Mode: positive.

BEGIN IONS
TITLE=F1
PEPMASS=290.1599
127.075 50 C7H11O2+
167.107 42 C10H15O2+
169.086 100 C9H13O3+
227.129 41
END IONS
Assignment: Best ion formula, uncertain: C13H24NO6+. Retention time: 730 s. Energy setting: 30.
Possible structures for C13H23NO6 [M+H]+ (probability): diethyl 2-[(2S)-4-methyl-1-nitropentan-2-yl]propanedioate, CCOC(=O)C(C(=O)OCC)C(CC(C)C)C[N+](=O)[O-], p=0.18; not listed, p=0.82

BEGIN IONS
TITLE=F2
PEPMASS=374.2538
83.105 39
88.112 100 C5H14N+
112.005 31
123.080 43 C8H11O+
169.086 43 C9H13O3+
170.901 30
291.699 28
END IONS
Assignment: Best ion formula, uncertain: C19H36NO6+. This scan alone may not settle the call. The spectrum may be mixed. Retention time: 730 s. Energy setting: 30.

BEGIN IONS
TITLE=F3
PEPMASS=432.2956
59.060 23
74.096 17 C4H12N+
88.112 100 C5H14N+
355.287 17
END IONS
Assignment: Best ion formula, uncertain: C22H42NO7+. This scan alone may not settle the call. The spectrum may be mixed. Retention time: 730 s. Energy setting: 30.

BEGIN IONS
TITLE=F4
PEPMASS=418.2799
59.060 62
74.097 50 C4H12N+
84.940 42
88.112 100 C5H14N+
107.051 40
END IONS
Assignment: Best ion formula, uncertain: C21H40NO7+. This scan alone may not settle the call. The spectrum may be mixed. Retention time: 731 s. Energy setting: 30.

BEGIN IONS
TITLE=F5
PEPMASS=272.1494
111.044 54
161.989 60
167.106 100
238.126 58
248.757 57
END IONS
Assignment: The ion is C13H22NO5+. This scan alone may not settle the call. Some main peaks are unassigned, so the spectrum may be mixed. The spectrum may be mixed. Retention time: 731 s. Energy setting: 30.

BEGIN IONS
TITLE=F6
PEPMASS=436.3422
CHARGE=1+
71.086 18 C5H11+
99.044 10 C5H7O2+
149.023 100 C8H5O3+
167.034 32 C8H7O4+
318.184 10
410.117 11
END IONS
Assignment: C26H46NO4+; most likely C26H42O4 as [M+NH4]+. No structure assigned. Class: Benzene and substituted derivatives. Retention time: 731 s. Energy setting: 30.
Possible structures for C26H42O4 [M+NH4]+ (probability): Dinonyl phthalate, CCCCCCCCCOC(=O)c1ccccc1C(=O)OCCCCCCCCC, p=0.11; Octyl decyl phthalate, CCCCCCCCCCOC(=O)c1ccccc1C(=O)OCCCCCCCC, p=0.05; 1-O-heptyl 2-O-undecyl benzene-1,2-dicarboxylate, CCCCCCCCCCCOC(=O)c1ccccc1C(=O)OCCCCCCC, p=0.04; bis(2-ethylheptyl) benzene-1,2-dicarboxylate, CCCCCC(CC)COC(=O)c1ccccc1C(=O)OCC(CC)CCCCC, p=0.03; not listed, p=0.77

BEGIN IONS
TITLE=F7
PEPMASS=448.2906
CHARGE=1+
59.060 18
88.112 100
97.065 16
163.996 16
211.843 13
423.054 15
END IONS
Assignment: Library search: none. No formula scored well. Low-mass fragments fit 97.065 C6H9O+, 88.112 C5H14N+, 59.060 C2H7N2+. Retention time: 732 s. Energy setting: 30.

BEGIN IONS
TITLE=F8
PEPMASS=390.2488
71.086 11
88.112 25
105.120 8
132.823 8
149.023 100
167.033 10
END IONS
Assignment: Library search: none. No formula scored well. Low-mass fragments fit 88.112 C5H14N+, 71.086 C5H11+. Retention time: 732 s. Energy setting: 30.

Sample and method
Source: Caenorhabditis elegans
MS platform: Thermo Orbitrap ID-X Tribrid
Sample metadata: material: whole worms (day 1 adults); genotype: osm-8(dr170) mutant; time: day 1 adult; medium: NGM plates with OP50, 51 mM NaCl; method: positive mode lipidomics, C18; sample source: C.Elegans tissue
Title: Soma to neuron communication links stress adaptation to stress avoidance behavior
